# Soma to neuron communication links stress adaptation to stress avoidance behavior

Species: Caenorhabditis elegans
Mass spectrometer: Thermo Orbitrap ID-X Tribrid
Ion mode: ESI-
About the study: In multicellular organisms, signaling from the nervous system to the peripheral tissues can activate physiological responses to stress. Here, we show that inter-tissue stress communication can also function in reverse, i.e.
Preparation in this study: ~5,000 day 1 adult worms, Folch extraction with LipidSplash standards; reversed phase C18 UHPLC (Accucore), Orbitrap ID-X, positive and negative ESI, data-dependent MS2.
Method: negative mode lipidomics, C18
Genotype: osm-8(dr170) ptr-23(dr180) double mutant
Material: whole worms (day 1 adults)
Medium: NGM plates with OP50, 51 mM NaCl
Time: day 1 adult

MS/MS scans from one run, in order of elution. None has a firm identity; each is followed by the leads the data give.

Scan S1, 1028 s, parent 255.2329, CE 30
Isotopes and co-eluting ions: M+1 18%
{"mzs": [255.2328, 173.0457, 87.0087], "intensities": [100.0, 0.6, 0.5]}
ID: Tentative composition C16H31O2-. This scan alone may not settle the call.

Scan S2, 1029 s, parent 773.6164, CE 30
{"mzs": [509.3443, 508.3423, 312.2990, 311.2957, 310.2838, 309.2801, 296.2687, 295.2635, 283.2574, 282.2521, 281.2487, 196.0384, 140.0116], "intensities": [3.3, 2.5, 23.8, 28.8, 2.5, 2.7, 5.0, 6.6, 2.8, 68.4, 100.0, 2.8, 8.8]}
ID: C43H86N2O7P-; most likely C43H87N2O7P as [M-H]-. No structure assigned. Class: Organic phosphoric acids and derivatives. This scan alone may not settle the call. Confidence 0.85. The spectrum may be mixed.
Annotated peaks: 311.2957 = C20H39O2- | 295.2635 = C19H35O2- | 281.2487 = C18H33O2- | 140.0116 = C2H7NO4P-

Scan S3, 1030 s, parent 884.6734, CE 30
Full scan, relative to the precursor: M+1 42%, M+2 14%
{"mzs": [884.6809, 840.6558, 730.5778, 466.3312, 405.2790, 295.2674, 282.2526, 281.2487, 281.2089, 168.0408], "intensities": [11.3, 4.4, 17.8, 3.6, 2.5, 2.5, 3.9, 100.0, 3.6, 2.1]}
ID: Tentative composition C50H95NO9P-. Confidence 0.59.
Annotated peaks: 884.6809 = precursor | 730.5778 = C41H81NO7P- | 281.2487 = C18H33O2-
Ranked candidates for C50H96NO9P [M-H]-: CCCCCCCCCCCC=CCCCCC(=O)OCC(COP(=O)(O)OCCNC(=O)CCCCCCC)OC(=O)CCCCCCCCCCCCCCCCCC (0.10) | CCCCCCCCCCCC=CCCCCC(=O)OCC(COP(=O)(O)OCCNC(=O)CCCCCCCCC)OC(=O)CCCCCCCCCCCCCCCC (0.08) | CCCCCCCCCCCC=CCCCCC(=O)OCC(COP(=O)(O)OCCNC(=O)CCCCC)OC(=O)CCCCCCCCCCCCCCCCCCCC (0.05) | CCCCCCCCC=CCCCCCCCC(=O)OC(COC(=O)CCCCCCCCCCCCCCCCCC)COP(=O)(O)OCCNC(=O)CCCCCCC (0.04) | none of these (0.73)

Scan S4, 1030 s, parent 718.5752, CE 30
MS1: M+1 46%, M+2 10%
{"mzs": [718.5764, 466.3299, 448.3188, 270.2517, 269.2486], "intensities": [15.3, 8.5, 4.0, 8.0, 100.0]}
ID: Likely the lipid PE O-35:0 (C40H82NO7P, [M-H]-). Confidence 0.71.
Annotated peaks: 718.5764 = precursor | 466.3299 = C23H49NO6P- | 269.2486 = C17H33O2-

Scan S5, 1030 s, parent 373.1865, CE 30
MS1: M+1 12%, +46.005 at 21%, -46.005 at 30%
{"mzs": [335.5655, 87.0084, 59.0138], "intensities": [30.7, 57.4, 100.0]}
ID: The ion is C18H29O8-. Confidence 0.99.
Annotated peaks: 87.0084 = C3H3O3- | 59.0138 = C2H3O2-

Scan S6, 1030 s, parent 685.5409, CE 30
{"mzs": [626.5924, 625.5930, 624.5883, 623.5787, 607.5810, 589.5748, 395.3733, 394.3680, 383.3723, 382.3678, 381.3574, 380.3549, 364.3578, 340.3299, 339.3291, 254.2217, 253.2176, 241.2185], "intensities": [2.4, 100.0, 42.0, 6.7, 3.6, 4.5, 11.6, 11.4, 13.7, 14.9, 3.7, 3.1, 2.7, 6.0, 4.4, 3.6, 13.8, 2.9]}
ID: Likely inorganic or metal-containing ion. This scan alone may not settle the call. Confidence 0.78. The spectrum may be mixed.

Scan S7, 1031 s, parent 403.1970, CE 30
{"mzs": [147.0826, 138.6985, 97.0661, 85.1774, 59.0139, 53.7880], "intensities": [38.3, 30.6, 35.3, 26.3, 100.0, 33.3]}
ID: Tentative composition C19H31O9-. This scan alone may not settle the call. Confidence 0.88. The spectrum may be mixed.
Annotated peaks: 97.0661 = C6H9O- | 59.0139 = C2H3O2-

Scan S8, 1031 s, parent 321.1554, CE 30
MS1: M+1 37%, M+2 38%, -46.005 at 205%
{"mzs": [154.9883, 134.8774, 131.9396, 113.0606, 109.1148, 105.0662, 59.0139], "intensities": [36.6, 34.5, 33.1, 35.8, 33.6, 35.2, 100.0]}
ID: Tentative composition C14H25O8-. This scan alone may not settle the call. Much of the strong signal is not assigned to this ion.

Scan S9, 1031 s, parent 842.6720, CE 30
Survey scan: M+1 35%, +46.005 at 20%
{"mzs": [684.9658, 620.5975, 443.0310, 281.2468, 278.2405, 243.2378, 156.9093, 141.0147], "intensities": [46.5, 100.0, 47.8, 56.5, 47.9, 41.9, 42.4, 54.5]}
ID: A weak lead: HexCer 40:1;O2, C46H89NO8, [M+CH3COO]-. Much of the strong signal is not assigned to this ion.

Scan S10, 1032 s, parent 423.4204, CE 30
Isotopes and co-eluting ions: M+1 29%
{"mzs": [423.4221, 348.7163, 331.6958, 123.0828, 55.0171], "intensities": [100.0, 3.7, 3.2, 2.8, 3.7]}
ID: Tentative composition C28H55O2-.

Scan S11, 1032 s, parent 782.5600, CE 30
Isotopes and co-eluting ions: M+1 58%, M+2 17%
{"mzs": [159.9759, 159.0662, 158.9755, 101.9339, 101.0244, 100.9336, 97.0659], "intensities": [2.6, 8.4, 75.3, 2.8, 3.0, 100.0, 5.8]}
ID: Unassigned.

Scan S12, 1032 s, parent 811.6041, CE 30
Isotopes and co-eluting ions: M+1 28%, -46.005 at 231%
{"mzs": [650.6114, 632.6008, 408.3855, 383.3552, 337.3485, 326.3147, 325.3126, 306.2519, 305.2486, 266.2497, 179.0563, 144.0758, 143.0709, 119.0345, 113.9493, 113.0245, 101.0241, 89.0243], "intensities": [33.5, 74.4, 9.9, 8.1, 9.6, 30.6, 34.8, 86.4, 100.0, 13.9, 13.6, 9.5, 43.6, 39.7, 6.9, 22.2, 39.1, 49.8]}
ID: The ion is C46H85NO8P-. Class: Glycerophospholipids. What was isolated is the M+1 isotope of that ion. Confidence 0.98.

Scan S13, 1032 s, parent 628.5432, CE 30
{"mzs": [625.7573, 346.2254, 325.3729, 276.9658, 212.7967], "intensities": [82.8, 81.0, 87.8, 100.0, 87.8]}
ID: Likely inorganic or metal-containing ion. Confidence 0.65.

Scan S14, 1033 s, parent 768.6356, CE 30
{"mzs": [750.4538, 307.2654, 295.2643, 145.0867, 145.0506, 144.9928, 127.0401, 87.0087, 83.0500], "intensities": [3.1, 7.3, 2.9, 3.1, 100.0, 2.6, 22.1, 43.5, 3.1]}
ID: No annotation. The spectrum may be mixed.

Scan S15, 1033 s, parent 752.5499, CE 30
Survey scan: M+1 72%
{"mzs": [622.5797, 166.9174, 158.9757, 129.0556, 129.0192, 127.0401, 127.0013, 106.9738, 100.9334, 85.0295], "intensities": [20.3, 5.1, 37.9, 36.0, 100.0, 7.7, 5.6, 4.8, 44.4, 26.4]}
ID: Not annotated.

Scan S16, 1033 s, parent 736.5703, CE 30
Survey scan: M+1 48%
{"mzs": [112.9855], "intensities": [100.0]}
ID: Tentative composition C41H79NNaO8-. This ion alone may not settle the call. Confidence 0.86.
Annotated peaks: 112.9855 = C2H2NaO4-

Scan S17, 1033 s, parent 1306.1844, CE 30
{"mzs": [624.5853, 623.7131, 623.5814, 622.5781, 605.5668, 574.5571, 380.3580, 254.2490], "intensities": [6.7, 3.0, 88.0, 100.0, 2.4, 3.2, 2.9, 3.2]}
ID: Tentative composition C80H157N2O10-. Much of the strong signal is not assigned to this ion.

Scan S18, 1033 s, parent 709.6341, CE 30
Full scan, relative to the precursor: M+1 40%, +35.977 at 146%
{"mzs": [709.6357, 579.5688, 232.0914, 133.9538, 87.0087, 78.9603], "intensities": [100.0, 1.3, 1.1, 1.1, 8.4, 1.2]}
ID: Ranked ion formulas (unconfirmed): C44H85O6- (40% of fragment height).

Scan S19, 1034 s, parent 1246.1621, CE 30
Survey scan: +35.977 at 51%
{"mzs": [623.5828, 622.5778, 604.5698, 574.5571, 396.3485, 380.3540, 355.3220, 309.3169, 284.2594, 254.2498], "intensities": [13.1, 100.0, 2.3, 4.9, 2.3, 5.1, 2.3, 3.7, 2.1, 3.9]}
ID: Tentative composition C78H153N2O8-. Much of the strong signal is not assigned to this ion.

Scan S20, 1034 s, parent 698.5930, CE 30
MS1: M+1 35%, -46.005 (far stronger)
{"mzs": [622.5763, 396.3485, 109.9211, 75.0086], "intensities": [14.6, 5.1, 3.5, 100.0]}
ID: Tentative composition C41H80NO7-. Confidence 0.52.
Annotated peaks: 622.5763 = C39H76NO4- | 396.3485 = C24H46NO3- | 75.0086 = C2H3O3-

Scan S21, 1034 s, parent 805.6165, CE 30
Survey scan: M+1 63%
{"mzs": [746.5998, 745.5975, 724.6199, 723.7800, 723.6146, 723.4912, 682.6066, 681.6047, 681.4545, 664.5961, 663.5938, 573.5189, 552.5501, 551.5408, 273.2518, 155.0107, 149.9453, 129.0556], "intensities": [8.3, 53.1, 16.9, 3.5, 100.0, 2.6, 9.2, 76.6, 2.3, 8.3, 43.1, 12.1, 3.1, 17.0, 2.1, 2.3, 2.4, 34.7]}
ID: Neutral losses: C2H4O2 to 745.5975.

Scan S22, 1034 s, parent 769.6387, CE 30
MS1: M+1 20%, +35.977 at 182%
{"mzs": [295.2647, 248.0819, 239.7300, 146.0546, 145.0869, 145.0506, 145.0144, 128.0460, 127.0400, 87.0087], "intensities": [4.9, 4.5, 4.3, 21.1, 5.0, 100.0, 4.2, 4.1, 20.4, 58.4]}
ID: Unassigned.

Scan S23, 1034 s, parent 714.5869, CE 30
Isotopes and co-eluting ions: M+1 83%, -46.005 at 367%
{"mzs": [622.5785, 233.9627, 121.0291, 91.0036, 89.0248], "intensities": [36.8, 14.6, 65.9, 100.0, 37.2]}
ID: Tentative composition C41H80NO8-. This ion alone may not settle the call. Confidence 0.51.
Annotated peaks: 622.5785 = C39H76NO4- | 121.0291 = C7H5O2- | 91.0036 = C2H3O4- | 89.0248 = C3H5O3-

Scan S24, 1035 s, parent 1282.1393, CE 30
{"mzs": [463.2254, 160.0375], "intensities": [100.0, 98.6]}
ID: Tentative composition C78H154ClN2O8-. This ion alone may not settle the call. Confidence 0.78.
Annotated peaks: 463.2254 = C26H36ClO5-

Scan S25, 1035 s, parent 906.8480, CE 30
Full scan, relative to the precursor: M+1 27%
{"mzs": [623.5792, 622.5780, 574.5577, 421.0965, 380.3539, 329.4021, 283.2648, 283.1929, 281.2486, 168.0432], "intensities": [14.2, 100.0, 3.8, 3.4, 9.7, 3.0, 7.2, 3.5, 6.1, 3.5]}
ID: Tentative composition C57H112NO6-. This scan alone may not settle the call. Confidence 0.88.
Annotated peaks: 622.5780 = C39H76NO4- | 380.3539 = C24H46NO2- | 283.2648 = C18H35O2- | 281.2486 = C18H33O2-
